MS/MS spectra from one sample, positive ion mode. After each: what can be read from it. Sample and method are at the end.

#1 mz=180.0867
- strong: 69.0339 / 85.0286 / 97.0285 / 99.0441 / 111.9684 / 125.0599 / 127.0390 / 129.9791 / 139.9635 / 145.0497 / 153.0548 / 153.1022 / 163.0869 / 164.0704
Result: Tentative composition C6H14NO5+. Some main peaks are unassigned, so the spectrum may be mixed. Observed at 0.1 min.

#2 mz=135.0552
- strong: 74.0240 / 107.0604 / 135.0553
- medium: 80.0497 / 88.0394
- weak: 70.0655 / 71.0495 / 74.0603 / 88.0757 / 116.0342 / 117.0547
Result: Ion formula C7H7N2O+; adduct and structure open. This scan alone may not settle the call. Observed at 0.2 min.

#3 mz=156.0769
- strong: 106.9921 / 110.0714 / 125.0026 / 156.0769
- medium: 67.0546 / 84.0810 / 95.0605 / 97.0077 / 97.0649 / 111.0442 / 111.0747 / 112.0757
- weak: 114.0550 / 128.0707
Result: [M+H]+ of C6H9N3O2; best candidate, uncertain: histidine, NC(Cc1c[nH]cn1)C(=O)O. Observed at 0.4 min.
Chance of each structure for C6H9N3O2 [M+H]+: histidine, NC(Cc1c[nH]cn1)C(=O)O, p=0.58 | something else, p=0.42
Fragment ions: 67.0546 C5H7+ (loss of CH3N3O2) | 84.0810 C5H10N+ (loss of CN2O2) | 95.0605 C5H7N2+ (loss of CH3NO2) | 110.0714 C5H8N3+ (loss of CH2O2) | 114.0550 C5H8NO2+ (loss of CH2N2) | 156.0769 C6H10N3O2+ precursor

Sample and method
Source: Homo sapiens
Instrument: Q Exactive
Study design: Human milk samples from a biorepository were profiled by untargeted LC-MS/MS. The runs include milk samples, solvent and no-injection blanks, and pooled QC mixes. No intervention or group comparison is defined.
This injection: material: human milk
Repository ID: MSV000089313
